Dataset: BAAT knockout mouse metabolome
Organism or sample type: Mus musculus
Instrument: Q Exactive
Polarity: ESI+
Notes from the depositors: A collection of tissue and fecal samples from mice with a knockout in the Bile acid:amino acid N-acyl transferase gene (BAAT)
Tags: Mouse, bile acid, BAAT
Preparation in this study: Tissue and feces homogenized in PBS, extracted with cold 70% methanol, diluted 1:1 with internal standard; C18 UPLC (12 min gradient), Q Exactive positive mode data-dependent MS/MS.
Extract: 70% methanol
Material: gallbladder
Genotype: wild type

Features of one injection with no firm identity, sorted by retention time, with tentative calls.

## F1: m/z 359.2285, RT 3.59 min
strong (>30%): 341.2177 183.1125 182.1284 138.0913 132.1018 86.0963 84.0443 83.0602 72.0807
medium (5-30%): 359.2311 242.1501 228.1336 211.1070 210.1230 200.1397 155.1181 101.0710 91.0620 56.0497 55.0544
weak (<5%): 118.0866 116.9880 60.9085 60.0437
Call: [M+H]+ of C16H30N4O5; a weak lead is Gln-Val-Leu, CC(C)CC(NC(=O)C(NC(=O)C(N)CCC(N)=O)C(C)C)C(=O)O or something close to it.
Ranked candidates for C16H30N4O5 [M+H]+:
Gln-Val-Leu, CC(C)CC(NC(=O)C(NC(=O)C(N)CCC(N)=O)C(C)C)C(=O)O, p=26%
Gln-Val-Ile, CCC(C)C(NC(=O)C(NC(=O)C(N)CCC(N)=O)C(C)C)C(=O)O, p=7%
something else, p=67%
Peak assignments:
m/z 55.0544 C4H7+
m/z 56.0497 C3H6N+
m/z 72.0807 C4H10N+
m/z 83.0602 C4H7N2+
m/z 84.0443 C4H6NO+
m/z 86.0963 C5H12N+
m/z 101.0710 C4H9N2O+
m/z 118.0866 C5H12NO2+
m/z 132.1018 C6H14NO2+
m/z 138.0913 C8H12NO+
m/z 155.1181 C8H15N2O+
m/z 182.1284 C9H16N3O+
m/z 183.1125 C9H15N2O2+
m/z 200.1397 C9H18N3O2+
m/z 210.1230 C10H16N3O2+
m/z 211.1070 C10H15N2O3+
m/z 228.1336 C10H18N3O3+
m/z 242.1501 C11H20N3O3+
m/z 341.2177 C16H29N4O4+
m/z 359.2311 C16H31N4O5+ precursor

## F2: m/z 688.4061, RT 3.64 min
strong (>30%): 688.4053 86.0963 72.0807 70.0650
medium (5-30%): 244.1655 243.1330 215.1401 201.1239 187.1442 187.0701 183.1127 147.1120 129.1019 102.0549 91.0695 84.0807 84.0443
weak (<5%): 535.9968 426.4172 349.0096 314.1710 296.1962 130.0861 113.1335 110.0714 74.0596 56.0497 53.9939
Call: Tentative composition C31H58N7O8S+.
Ranked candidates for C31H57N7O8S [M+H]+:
CCC(C)C(NC(=O)C(NC(=O)C(N)C(C)C)C(C)O)C(=O)NC(CCSC)C(=O)N1CCCC1C(=O)NC(CCCCN)C(=O)O, p=21%
something else, p=79%
Peak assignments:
m/z 70.0650 C4H8N+
m/z 72.0807 C4H10N+
m/z 74.0596 C3H8NO+
m/z 84.0443 C4H6NO+
m/z 84.0807 C5H10N+
m/z 86.0963 C5H12N+
m/z 102.0549 C4H8NO2+
m/z 129.1019 C6H13N2O+
m/z 147.1120 C6H15N2O2+
m/z 183.1127 C9H15N2O2+
m/z 187.1442 C9H19N2O2+
m/z 201.1239 C9H17N2O3+
m/z 243.1330 C11H19N2O4+
m/z 244.1655 C11H22N3O3+
m/z 296.1962 C15H26N3O3+
m/z 426.4172 C24H52N5O+
m/z 688.4053 C31H58N7O8S+ precursor

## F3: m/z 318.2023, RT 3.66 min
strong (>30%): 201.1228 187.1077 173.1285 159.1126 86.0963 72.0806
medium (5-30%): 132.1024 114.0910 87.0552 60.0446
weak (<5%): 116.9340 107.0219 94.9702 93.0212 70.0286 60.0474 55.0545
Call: [M+H]+ of C14H27N3O5; a weak lead is Ser-Val-Leu, CC(C)CC(NC(=O)C(NC(=O)C(N)CO)C(C)C)C(=O)O or something close to it. Likely class: Carboxylic acids and derivatives.
Ranked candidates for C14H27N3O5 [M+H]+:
Ser-Val-Ile, CCC(C)C(NC(=O)C(NC(=O)C(N)CO)C(C)C)C(=O)O, p=20%
Ser-Val-Leu, CC(C)CC(NC(=O)C(NC(=O)C(N)CO)C(C)C)C(=O)O, p=15%
Ser-Leu-Val, CC(C)CC(NC(=O)C(N)CO)C(=O)NC(C(=O)O)C(C)C, p=7%
something else, p=58%
Peak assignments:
m/z 60.0446 C2H6NO+
m/z 70.0286 C3H4NO+
m/z 72.0806 C4H10N+
m/z 86.0963 C5H12N+
m/z 87.0552 C3H7N2O+
m/z 114.0910 C6H12NO+
m/z 132.1024 C6H14NO2+
m/z 159.1126 C7H15N2O2+
m/z 173.1285 C8H17N2O2+
m/z 187.1077 C8H15N2O3+
m/z 201.1228 C9H17N2O3+

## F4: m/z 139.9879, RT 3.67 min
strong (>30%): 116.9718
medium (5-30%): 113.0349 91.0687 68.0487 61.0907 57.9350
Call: Reads as inorganic or metal-containing ion. A better scan would help confirm this.

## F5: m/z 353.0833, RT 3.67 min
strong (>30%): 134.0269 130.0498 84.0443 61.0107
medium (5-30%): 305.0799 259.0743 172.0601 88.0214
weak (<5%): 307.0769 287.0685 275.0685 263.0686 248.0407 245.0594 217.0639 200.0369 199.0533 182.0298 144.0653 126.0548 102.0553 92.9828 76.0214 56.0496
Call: Ion C12H21N2O6S2+, likely [M+H]+ of C12H20N2O6S2; structure open. Likely class: Carboxylic acids and derivatives.
Ranked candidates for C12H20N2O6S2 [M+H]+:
CSCSCC(NC(=O)CCC(NC(C)=O)C(=O)O)C(=O)O (in silico), p=17%
something else, p=83%
Peak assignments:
m/z 61.0107 C2H5S+
m/z 84.0443 C4H6NO+
m/z 88.0214 C3H6NS+
m/z 130.0498 C5H8NO3+
m/z 134.0269 C4H8NO2S+
m/z 172.0601 C7H10NO4+
m/z 182.0298 C5H12NO2S2+
m/z 259.0743 C10H15N2O4S+
m/z 305.0799 C11H17N2O6S+

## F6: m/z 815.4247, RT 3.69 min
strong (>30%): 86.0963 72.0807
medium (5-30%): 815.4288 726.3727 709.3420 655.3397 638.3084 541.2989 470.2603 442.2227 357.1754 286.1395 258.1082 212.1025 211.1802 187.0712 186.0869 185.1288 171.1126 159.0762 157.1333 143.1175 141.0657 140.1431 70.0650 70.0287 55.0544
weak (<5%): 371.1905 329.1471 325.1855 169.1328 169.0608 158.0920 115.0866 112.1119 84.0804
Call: Tentative composition C34H59N10O13+.
Peak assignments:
m/z 55.0544 C4H7+
m/z 70.0287 C3H4NO+
m/z 70.0650 C4H8N+
m/z 72.0807 C4H10N+
m/z 84.0804 C5H10N+
m/z 86.0963 C5H12N+
m/z 112.1119 C7H14N+
m/z 115.0866 C5H11N2O+
m/z 140.1431 C9H18N+
m/z 141.0657 C6H9N2O2+
m/z 143.1175 C7H15N2O+
m/z 157.1333 C8H17N2O+
m/z 158.0920 C6H12N3O2+
m/z 159.0762 C6H11N2O3+
m/z 169.0608 C7H9N2O3+
m/z 171.1126 C8H15N2O2+
m/z 185.1288 C9H17N2O2+
m/z 186.0869 C7H12N3O3+
m/z 187.0712 C7H11N2O4+
m/z 211.1802 C12H23N2O+
m/z 212.1025 C9H14N3O3+
m/z 258.1082 C10H16N3O5+
m/z 286.1395 C12H20N3O5+
m/z 325.1855 C14H29O8+
m/z 329.1471 C14H17N8O2+
m/z 638.3084 C23H44N9O12+
m/z 655.3397 C28H47N8O10+
m/z 709.3420 C32H49N6O12+
m/z 815.4288 C34H59N10O13+ precursor

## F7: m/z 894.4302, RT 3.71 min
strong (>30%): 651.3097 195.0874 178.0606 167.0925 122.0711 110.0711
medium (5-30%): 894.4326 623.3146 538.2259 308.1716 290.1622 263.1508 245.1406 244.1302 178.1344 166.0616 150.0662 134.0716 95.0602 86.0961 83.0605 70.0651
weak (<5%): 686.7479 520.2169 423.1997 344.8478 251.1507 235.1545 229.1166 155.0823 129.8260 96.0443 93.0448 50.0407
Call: Tentative composition C38H60N11O14+.
Peak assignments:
m/z 70.0651 C4H8N+
m/z 83.0605 C4H7N2+
m/z 86.0961 C5H12N+
m/z 95.0602 C5H7N2+
m/z 110.0711 C5H8N3+
m/z 122.0711 C6H8N3+
m/z 134.0716 C7H8N3+
m/z 150.0662 C7H8N3O+
m/z 166.0616 C7H8N3O2+
m/z 167.0925 C7H11N4O+
m/z 178.0606 C8H8N3O2+
m/z 178.1344 C10H16N3+
m/z 195.0874 C8H11N4O2+
m/z 244.1302 C11H14N7+
m/z 251.1507 C12H19N4O2+
m/z 263.1508 C13H19N4O2+
m/z 308.1716 C14H22N5O3+
m/z 894.4326 C38H60N11O14+ precursor

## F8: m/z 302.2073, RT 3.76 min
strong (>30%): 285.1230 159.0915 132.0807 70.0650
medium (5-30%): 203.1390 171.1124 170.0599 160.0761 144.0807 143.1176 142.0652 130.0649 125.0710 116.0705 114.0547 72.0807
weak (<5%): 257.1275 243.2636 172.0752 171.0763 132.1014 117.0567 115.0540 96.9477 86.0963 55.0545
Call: Ion C14H28N3O4+, likely [M+H]+ of C14H27N3O4; structure open.
Peak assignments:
m/z 70.0650 C4H8N+
m/z 72.0807 C4H10N+
m/z 114.0547 C5H8NO2+
m/z 116.0705 C5H10NO2+
m/z 125.0710 C6H9N2O+
m/z 130.0649 C9H8N+
m/z 132.0807 C9H10N+
m/z 132.1014 C6H14NO2+
m/z 142.0652 C10H8N+
m/z 143.1176 C7H15N2O+
m/z 144.0807 C10H10N+
m/z 159.0915 C10H11N2+
m/z 160.0761 C10H10NO+
m/z 171.1124 C8H15N2O2+
m/z 203.1390 C9H19N2O3+

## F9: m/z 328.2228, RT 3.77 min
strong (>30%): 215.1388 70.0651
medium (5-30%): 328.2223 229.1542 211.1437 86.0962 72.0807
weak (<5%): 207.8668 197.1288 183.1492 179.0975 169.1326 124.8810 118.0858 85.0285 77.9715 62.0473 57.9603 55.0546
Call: [M+H]+ of C16H29N3O4; a weak lead is CCC(C)C(NC(=O)C1CCCN1C(=O)C(N)C(C)C)C(=O)O or something close to it.
Ranked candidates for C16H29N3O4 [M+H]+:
Ile-Pro-Val, CCC(C)C(N)C(=O)N1CCCC1C(=O)NC(C(=O)O)C(C)C, p=28%
Leu-Pro-Val, CC(C)CC(N)C(=O)N1CCCC1C(=O)NC(C(=O)O)C(C)C, p=10%
CCC(C)C(NC(=O)C1CCCN1C(=O)C(N)C(C)C)C(=O)O, p=3%
something else, p=59%
Peak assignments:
m/z 70.0651 C4H8N+
m/z 72.0807 C4H10N+
m/z 86.0962 C5H12N+
m/z 183.1492 C10H19N2O+
m/z 197.1288 C10H17N2O2+
m/z 211.1437 C11H19N2O2+
m/z 215.1388 C10H19N2O3+
m/z 229.1542 C11H21N2O3+
m/z 328.2223 C16H30N3O4+ precursor

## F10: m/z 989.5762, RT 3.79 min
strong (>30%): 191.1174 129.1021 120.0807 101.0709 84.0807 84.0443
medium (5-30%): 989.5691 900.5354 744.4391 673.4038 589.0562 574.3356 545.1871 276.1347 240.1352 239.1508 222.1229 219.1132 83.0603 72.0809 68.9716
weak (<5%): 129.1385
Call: Ion C46H77N12O12+, likely [M+H]+ of C46H76N12O12; structure open. Likely class: Polypeptides.
Peak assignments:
m/z 72.0809 C4H10N+
m/z 83.0603 C4H7N2+
m/z 84.0443 C4H6NO+
m/z 84.0807 C5H10N+
m/z 101.0709 C4H9N2O+
m/z 120.0807 C8H10N+
m/z 129.1021 C6H13N2O+
m/z 129.1385 C7H17N2+
m/z 191.1174 C11H15N2O+
m/z 219.1132 C12H15N2O2+
m/z 222.1229 C11H16N3O2+
m/z 239.1508 C11H19N4O2+
m/z 240.1352 C13H20O4+•
m/z 276.1347 C14H18N3O3+
m/z 545.1871 C25H29N4O10+
m/z 900.5354 C39H72N12O12+•
m/z 989.5691 C46H77N12O12+ precursor

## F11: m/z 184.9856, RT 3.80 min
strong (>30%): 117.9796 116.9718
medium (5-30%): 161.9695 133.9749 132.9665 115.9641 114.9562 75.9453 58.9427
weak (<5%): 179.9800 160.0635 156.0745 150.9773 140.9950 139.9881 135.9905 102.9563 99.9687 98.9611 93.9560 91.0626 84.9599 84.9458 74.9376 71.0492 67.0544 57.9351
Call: Reads as inorganic or metal-containing ion.

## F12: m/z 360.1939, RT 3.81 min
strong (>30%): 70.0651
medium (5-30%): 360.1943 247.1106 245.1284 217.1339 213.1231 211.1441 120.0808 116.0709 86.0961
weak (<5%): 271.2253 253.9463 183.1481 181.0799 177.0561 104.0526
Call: Ion C16H30N3O4S+, likely [M+H]+ of C16H29N3O4S; structure open. A better scan would help confirm this.
Ranked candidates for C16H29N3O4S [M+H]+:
Met-Pro-Leu, CSCCC(N)C(=O)N1CCCC1C(=O)NC(CC(C)C)C(=O)O, p=14%
Met-Pro-Ile, CCC(C)C(NC(=O)C1CCCN1C(=O)C(N)CCSC)C(=O)O, p=12%
something else, p=74%
Peak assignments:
m/z 70.0651 C4H8N+
m/z 86.0961 C5H12N+
m/z 104.0526 C4H10NS+
m/z 116.0709 C5H10NO2+
m/z 120.0808 C8H10N+
m/z 183.1481 C10H19N2O+
m/z 211.1441 C11H19N2O2+
m/z 213.1231 C10H17N2O3+
m/z 217.1339 C13H17N2O+
m/z 245.1284 C14H17N2O2+
m/z 247.1106 C10H19N2O3S+
m/z 360.1943 C16H30N3O4S+ precursor

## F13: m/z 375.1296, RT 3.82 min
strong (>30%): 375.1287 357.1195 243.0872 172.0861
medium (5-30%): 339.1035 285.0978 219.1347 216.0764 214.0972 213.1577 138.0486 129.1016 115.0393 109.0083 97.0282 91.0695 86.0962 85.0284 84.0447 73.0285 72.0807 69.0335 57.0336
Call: Ion C17H19N4O6+, likely [M+H]+ of C17H18N4O6; structure open.
Ranked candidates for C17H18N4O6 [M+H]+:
Vitamin B2 aldehyde, Cc1cc2nc3c(=O)[nH]c(=O)nc-3n(CC(O)C(O)C(O)C=O)c2cc1C, p=30%
Cc1cc2nc3c(=O)[nH]c(=O)nc-3n(CC3OC(O)C(O)C3O)c2cc1C, p=14%
something else, p=56%
Peak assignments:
m/z 57.0336 C3H5O+
m/z 69.0335 C4H5O+
m/z 72.0807 C4H10N+
m/z 73.0285 C3H5O2+
m/z 84.0447 C4H6NO+
m/z 85.0284 C4H5O2+
m/z 86.0962 C5H12N+
m/z 97.0282 C5H5O2+
m/z 115.0393 C5H7O3+
m/z 129.1016 C6H13N2O+
m/z 172.0861 C10H10N3+
m/z 214.0972 C12H12N3O+
m/z 216.0764 C11H10N3O2+
m/z 243.0872 C12H11N4O2+
m/z 285.0978 C14H13N4O3+
m/z 357.1195 C17H17N4O5+
m/z 375.1287 C17H19N4O6+ precursor

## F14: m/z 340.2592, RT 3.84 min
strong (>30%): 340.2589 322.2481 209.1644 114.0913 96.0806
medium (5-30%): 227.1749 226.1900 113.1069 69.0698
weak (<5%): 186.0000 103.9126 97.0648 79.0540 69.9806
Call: [M+H]+ of C18H33N3O3, probably O=C1CCCCCNC(=O)CCCCCNC(=O)CCCCCN1. Likely class: Lactams.
Ranked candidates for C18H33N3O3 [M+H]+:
O=C1CCCCCNC(=O)CCCCCNC(=O)CCCCCN1, p=75%
something else, p=25%
Peak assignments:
m/z 69.0698 C5H9+
m/z 79.0540 C6H7+
m/z 96.0806 C6H10N+
m/z 97.0648 C6H9O+
m/z 113.1069 C6H13N2+
m/z 114.0913 C6H12NO+
m/z 209.1644 C12H21N2O+
m/z 227.1749 C12H23N2O2+
m/z 322.2481 C18H32N3O2+
m/z 340.2589 C18H34N3O3+ precursor

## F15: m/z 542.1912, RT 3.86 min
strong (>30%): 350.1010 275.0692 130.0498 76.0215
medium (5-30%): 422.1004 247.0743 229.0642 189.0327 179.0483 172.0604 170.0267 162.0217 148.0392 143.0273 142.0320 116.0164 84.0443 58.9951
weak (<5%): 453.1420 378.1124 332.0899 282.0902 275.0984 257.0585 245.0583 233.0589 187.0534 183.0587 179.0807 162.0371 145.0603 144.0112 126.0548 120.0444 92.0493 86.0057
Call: Low-mass fragments fit 172.0604 C7H10NO4+, 130.0498 C5H8NO3+, 84.0443 C4H6NO+. Commonly read as 84.0443 (glutamate or glutamine fragment), though other structures fit. No formula scored well. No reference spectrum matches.

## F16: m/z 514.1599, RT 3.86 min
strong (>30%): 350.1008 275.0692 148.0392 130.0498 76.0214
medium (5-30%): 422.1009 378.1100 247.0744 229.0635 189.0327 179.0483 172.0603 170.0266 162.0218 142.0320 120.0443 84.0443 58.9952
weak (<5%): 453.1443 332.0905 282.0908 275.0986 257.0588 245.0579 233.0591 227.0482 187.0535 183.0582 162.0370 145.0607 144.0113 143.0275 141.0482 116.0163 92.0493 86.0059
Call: Tentative composition C20H28N5O9S+. Another ion of the same compound would help confirm this.
Peak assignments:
m/z 58.9952 C2H3S+
m/z 76.0214 C2H6NS+
m/z 84.0443 C4H6NO+
m/z 116.0163 C4H6NOS+
m/z 120.0443 C7H6NO+
m/z 130.0498 C5H8NO3+
m/z 142.0320 C6H8NOS+
m/z 148.0392 C8H6NO2+
m/z 162.0218 C5H8NO3S+
m/z 170.0266 C7H8NO2S+
m/z 172.0603 C7H10NO4+
m/z 229.0635 C9H13N2O3S+
m/z 350.1008 C12H20N3O7S+
m/z 422.1009 C18H20N3O7S+
